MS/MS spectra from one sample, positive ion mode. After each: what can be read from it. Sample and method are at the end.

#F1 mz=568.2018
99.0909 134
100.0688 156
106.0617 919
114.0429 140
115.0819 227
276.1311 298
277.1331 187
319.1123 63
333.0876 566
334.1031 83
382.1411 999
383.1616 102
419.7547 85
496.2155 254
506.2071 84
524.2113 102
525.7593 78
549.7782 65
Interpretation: Losses from the precursor: CO2 to 524.2113. Low-mass fragments fit 99.0909 C5H11N2+. No confident formula. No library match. RT = 457 s

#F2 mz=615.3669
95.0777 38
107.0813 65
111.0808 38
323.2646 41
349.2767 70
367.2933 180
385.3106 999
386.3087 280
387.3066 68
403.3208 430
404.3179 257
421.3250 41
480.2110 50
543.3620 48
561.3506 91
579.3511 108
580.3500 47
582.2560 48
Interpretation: C32H55O11+; most likely C32H54O11 as [M+H]+. No structure assigned. Likely class: Steroids and steroid derivatives. This scan alone may not settle the call. (p = 0.87). RT = 461 s.
Annotated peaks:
579.3511: C32H51O9+
403.3208: C26H43O3+
387.3066: C22H43O5+
385.3106: C26H41O2+

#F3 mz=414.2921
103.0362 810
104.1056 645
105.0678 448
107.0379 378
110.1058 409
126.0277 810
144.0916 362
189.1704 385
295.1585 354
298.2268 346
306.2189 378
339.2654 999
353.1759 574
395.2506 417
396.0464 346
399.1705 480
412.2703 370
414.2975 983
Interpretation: Low-mass fragments fit 104.1056 C5H14NO+. Possible markers: 104.1056 (choline). No confident formula. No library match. RT = 465 s

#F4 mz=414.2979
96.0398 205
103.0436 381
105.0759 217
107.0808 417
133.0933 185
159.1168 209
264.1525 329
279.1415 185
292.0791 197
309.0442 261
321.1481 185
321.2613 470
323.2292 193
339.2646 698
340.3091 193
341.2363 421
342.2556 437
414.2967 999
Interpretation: Tentative composition C26H40NO3+. Much of the strong signal is not assigned to this ion. RT = 468 s

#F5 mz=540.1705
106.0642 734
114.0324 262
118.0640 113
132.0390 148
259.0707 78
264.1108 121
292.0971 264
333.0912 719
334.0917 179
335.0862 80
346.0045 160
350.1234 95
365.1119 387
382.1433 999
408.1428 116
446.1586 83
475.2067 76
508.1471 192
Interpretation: Losses from the precursor: CH4O to 508.1471. Low-mass fragments fit 106.0642 C7H8N+. No confident formula. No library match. RT = 487 s

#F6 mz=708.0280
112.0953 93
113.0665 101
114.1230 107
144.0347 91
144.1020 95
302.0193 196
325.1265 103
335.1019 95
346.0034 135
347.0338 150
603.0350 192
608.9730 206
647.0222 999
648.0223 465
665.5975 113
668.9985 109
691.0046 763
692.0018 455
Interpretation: Losses from the precursor: NH3 to 691.0046. Low-mass fragments fit 144.1020 C7H14NO2+. No confident formula. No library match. RT = 491 s

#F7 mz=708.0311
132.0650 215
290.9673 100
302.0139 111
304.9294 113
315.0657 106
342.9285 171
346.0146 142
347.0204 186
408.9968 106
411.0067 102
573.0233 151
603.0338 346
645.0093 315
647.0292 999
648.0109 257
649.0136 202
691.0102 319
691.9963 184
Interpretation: Losses from the precursor: NH3 to 691.0102, C2H4O2 to 648.0109. Low-mass fragments fit 132.0650 C5H10NO3+. No confident formula. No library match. RT = 512 s

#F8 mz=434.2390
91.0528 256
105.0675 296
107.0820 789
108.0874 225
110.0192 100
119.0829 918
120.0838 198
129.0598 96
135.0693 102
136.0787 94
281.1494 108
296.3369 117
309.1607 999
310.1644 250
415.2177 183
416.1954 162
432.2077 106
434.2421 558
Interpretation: No confident formula. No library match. RT = 536 s

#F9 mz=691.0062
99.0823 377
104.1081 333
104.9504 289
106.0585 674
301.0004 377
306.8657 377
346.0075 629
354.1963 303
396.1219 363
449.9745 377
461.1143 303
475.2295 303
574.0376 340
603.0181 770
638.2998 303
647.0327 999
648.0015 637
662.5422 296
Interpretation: Possibly a dimer of the ion at 346.0075. Losses from the precursor: HNCO to 648.0015. No confident formula. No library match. RT = 552 s

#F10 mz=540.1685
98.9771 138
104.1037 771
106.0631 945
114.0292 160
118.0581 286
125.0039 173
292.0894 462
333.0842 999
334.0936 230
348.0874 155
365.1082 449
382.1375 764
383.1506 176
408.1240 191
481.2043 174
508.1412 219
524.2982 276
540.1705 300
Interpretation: Losses from the precursor: CH4O to 508.1412. No confident formula. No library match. RT = 553 s

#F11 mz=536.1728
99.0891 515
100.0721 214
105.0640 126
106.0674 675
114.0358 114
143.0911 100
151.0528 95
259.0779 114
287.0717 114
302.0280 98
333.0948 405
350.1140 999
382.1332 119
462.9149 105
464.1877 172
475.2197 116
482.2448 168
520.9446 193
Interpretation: Losses from the precursor: C8H13NO5 to 333.0948. Low-mass fragments fit 143.0911 C5H11N4O+. No confident formula. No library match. RT = 560 s

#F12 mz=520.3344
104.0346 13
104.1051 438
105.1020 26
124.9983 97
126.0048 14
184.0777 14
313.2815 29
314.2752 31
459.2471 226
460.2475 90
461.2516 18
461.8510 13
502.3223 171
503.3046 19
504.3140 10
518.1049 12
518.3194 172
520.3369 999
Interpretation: Ion formula C26H51NO7P+; adduct and structure open. RT = 586 s

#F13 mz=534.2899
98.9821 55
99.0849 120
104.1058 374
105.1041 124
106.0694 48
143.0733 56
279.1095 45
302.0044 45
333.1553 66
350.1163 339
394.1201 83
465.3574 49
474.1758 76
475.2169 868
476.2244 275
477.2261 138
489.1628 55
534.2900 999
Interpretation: Losses from the precursor: C3H9N to 475.2169. Low-mass fragments fit 104.1058 C5H14NO+. Possible markers: 104.1058 (choline). No confident formula. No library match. RT = 598 s

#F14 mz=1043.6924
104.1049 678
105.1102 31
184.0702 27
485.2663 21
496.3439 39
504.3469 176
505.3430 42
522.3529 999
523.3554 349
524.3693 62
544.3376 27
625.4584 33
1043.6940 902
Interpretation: Ion formula C52H105N2O14P2+; adduct and structure open. Much of the strong signal is not assigned to this ion. RT = 605 s

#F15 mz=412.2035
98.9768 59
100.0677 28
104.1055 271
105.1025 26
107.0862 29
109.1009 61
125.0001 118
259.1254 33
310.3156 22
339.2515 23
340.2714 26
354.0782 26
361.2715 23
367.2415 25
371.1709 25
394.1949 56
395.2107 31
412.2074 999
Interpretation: Losses from the precursor: H2O to 394.1949. Low-mass fragments fit 109.1009 C8H13+, 107.0862 C8H11+, 105.1025 C4H13N2O+, 104.1055 C5H14NO+. Possible markers: 104.1055 (choline). No confident formula. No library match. RT = 608 s

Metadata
Organism: Homo sapiens
Acquired on: micrOTOF-Q II
Study design: Metabolomics and lipidomics of cells infected with SARS-CoV-2 to find biomarkers of the inflammatory condition.
Method: HPLC-MS, micrOTOF-Q II
Dataset: Study on the metabolomics and lipidomics approach of cells infected by SARS-CoV-2 virus (Brazil)
Keywords: mass spectrometry, metabolomics, lipidomics, SARS-CoV-2
